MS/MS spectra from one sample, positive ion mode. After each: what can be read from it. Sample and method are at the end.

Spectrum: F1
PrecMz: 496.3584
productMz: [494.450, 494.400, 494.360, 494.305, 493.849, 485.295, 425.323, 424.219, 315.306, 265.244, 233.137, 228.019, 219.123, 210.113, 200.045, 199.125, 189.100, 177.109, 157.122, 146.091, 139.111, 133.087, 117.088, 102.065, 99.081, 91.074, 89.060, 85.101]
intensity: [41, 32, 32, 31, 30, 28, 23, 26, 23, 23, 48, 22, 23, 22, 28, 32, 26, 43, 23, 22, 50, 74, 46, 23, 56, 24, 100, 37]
Fragments with one fitting formula: 146.091 C5H12N3O2+, 102.065 C3H8N3O+, 99.081 C6H11O+, 91.074 C4H11O2+, 89.060 C4H9O2+, 85.101 C6H13+. Often a marker: 89.060 (polyethylene glycol unit); isomers are possible. tR 7.7 min.

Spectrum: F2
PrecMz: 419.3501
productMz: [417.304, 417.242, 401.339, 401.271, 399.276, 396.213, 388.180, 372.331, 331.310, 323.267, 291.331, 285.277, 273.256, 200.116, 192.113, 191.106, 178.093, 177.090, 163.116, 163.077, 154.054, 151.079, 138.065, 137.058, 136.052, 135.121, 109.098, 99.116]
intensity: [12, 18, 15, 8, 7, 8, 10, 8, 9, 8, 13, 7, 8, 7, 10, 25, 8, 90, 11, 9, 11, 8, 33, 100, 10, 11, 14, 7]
assignment: [null, null, "C27H45O2+ (H2O lost)", null, null, null, null, null, null, null, null, "C18H37O2+", "C20H33+", null, null, "C12H15O2+", null, "C11H13O2+", null, null, null, null, null, "C8H9O2+", null, null, null, "C7H15+"]
C27H47O3+; most likely C27H46O3 as [M+H]+. No structure assigned. A better scan would help confirm this. tR 7.7 min.
Possible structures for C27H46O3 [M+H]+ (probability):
  Cc1cc(O)cc2c1OC(C)(CCCC(C)CCCC(C)CCCC(C)CO)CC2 (16%)
  other (84%)

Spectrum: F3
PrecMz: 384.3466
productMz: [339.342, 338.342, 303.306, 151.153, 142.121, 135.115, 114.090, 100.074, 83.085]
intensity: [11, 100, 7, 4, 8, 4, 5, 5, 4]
assignment: [null, "C22H44NO+ (CH2O2 lost)", null, null, null, null, null, null, "C6H11+"]
C23H46NO3+; most likely C23H45NO3 as [M+H]+. No structure assigned. A better scan would help confirm this. tR 7.7 min.

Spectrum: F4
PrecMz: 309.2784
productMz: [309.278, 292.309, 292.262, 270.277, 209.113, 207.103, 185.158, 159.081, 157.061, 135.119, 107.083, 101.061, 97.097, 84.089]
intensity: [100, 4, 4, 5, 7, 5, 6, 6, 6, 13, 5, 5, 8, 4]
The ion is C20H37O2+. A better scan would help confirm this. tR 7.7 min.

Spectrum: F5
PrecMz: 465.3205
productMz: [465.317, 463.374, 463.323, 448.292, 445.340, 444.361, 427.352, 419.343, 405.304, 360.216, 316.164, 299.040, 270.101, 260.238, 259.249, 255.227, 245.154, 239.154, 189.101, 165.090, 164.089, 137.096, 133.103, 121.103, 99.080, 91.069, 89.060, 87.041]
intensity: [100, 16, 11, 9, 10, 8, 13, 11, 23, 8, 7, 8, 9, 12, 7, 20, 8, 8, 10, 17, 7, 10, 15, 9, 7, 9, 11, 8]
Tentative composition C25H46NaO6+. A better scan would help confirm this. Some main peaks are unassigned, so the spectrum may be mixed. tR 7.7 min.

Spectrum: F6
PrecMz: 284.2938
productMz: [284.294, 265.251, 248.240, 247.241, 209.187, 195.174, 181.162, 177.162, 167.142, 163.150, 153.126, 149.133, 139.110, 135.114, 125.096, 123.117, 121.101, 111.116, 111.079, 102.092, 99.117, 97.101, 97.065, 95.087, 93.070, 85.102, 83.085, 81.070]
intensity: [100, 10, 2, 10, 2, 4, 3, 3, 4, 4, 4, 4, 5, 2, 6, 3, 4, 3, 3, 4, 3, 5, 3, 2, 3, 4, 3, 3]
The ion is C18H38NO+. A better scan would help confirm this. tR 7.7 min.

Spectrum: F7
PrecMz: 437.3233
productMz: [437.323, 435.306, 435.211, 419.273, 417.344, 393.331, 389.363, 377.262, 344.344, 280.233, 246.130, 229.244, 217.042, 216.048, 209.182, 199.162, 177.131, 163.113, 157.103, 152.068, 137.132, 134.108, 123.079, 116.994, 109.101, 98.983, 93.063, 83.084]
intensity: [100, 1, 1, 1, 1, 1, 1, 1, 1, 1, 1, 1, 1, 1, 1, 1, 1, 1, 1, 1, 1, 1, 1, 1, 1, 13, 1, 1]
assignment: ["C24H46NaO5+ (precursor)", null, null, null, null, "C23H46NaO3+ (CO2 lost)", null, null, null, null, null, null, null, null, null, null, null, null, null, null, "C10H17+", null, "C8H11O+", null, "C8H13+", null, null, null]
Tentative composition C24H46NaO5+. Another ion of the same compound would help confirm this. tR 7.7 min.

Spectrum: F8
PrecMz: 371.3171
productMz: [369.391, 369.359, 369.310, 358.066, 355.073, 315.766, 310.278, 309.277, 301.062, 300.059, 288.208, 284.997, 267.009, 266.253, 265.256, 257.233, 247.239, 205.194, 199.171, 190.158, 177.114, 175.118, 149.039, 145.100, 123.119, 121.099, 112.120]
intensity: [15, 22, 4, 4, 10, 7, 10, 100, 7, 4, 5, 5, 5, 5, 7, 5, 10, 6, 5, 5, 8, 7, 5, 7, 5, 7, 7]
assignment: [null, null, null, null, null, null, null, "C20H37O2+ (C2H6O2 lost)", null, null, null, null, null, null, null, null, null, null, null, null, null, null, null, "C11H13+", null, null, null]
The ion is C22H43O4+. A better scan would help confirm this. tR 7.7 min.

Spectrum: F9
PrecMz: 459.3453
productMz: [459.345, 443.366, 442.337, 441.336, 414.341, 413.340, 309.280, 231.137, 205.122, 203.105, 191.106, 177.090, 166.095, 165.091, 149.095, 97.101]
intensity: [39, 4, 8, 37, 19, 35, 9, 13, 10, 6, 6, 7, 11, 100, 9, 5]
assignment: ["C29H47O4+ (precursor)", null, null, "C29H45O3+ (H2O lost)", null, "C28H45O2+ (CH2O2 lost)", "C20H37O2+", "C15H19O2+", "C13H17O2+", null, "C12H15O2+", "C11H13O2+", null, "C10H13O2+", "C10H13O+", "C7H13+"]
C29H47O4+; most likely C29H46O4 as [M+H]+. No structure assigned. tR 7.8 min.

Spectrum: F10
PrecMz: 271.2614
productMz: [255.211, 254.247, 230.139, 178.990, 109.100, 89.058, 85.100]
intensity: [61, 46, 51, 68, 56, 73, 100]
Tentative composition C17H35O2+. A better scan would help confirm this. tR 7.8 min.

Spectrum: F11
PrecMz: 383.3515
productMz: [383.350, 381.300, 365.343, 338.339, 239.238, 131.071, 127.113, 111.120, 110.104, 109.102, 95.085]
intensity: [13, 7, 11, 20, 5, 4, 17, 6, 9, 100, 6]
The ion is C24H47O3+. A better scan would help confirm this. tR 7.8 min.

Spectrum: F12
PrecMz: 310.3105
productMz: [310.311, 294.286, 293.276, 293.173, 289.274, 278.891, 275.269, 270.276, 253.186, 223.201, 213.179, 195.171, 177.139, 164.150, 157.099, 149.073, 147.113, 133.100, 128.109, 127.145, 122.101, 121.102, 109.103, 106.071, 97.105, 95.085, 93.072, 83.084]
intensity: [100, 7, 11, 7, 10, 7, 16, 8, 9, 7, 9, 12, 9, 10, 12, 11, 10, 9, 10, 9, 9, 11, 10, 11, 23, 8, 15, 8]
The ion is C20H40NO+. A better scan would help confirm this. tR 7.8 min.

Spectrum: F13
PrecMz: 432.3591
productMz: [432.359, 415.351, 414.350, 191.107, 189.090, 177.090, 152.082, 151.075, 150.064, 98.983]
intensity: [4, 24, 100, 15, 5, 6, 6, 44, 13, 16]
Tentative composition C26H46N3O2+. A better scan would help confirm this. tR 7.8 min.

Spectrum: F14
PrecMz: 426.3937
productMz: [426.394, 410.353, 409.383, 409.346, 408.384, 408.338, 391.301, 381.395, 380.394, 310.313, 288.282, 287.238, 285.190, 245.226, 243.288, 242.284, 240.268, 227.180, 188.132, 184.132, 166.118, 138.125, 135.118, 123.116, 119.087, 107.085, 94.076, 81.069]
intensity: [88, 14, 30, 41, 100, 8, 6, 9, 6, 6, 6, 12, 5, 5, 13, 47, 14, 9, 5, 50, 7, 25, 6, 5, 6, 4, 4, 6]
assignment: ["C26H52NO3+ (precursor)", null, null, null, "C26H50NO2+ (H2O lost)", null, null, null, null, null, null, null, null, null, null, "C16H36N+", "C16H34N+", "C17H23+", null, "C10H18NO2+", null, null, null, "C9H15+", null, "C8H11+", null, "C6H9+"]
The ion is C26H52NO3+. A better scan would help confirm this. tR 7.8 min.

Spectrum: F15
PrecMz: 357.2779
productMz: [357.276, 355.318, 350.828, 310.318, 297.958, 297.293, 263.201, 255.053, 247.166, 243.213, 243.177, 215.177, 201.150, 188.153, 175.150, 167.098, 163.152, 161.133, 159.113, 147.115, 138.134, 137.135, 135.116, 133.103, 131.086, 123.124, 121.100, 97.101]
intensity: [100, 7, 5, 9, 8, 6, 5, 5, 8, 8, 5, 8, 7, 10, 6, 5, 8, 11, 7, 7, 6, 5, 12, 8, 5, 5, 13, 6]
Tentative composition C24H37O2+. tR 7.8 min.

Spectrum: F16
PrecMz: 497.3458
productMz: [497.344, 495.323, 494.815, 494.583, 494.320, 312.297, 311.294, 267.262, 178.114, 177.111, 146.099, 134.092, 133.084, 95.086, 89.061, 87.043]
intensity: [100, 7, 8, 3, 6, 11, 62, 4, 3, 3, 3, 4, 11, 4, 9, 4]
assignment: ["C26H50NaO7+ (precursor)", null, null, null, null, null, "C20H39O2+", null, null, null, null, null, null, null, null, "C4H7O2+"]
Tentative composition C26H50NaO7+. Another ion of the same compound would help confirm this. tR 7.9 min.

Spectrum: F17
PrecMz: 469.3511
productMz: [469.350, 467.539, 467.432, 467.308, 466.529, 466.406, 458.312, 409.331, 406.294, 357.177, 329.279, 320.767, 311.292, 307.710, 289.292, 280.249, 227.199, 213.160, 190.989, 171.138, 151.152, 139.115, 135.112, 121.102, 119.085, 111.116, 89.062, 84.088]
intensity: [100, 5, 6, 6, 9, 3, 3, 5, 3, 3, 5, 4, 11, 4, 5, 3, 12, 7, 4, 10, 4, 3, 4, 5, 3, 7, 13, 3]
Tentative composition C27H49O6+. A better scan would help confirm this. tR 7.9 min.

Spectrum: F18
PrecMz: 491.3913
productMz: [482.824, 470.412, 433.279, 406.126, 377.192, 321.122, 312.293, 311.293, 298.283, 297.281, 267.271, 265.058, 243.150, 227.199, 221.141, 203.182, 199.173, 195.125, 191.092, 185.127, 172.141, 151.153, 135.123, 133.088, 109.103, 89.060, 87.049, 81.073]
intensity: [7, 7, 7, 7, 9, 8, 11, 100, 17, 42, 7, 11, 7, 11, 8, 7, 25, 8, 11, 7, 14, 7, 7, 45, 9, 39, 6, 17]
The ion is C27H55O7+. A better scan would help confirm this. tR 7.9 min.

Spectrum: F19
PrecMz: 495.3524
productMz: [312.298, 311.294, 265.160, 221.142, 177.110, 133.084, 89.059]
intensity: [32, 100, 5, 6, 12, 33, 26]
assignment: [null, "C20H39O2+", null, null, null, null, null]
Tentative composition C24H52N2O6P+. A better scan would help confirm this. tR 7.9 min.

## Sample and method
Organism or sample type: Homo sapiens
Mass spectrometer: maXis
Study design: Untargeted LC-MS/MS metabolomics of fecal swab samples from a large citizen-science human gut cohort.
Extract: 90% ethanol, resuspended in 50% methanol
Material: feces
Clinical group: unhealthy (not otherwise specified)
Project: AmericanGut3K dataset
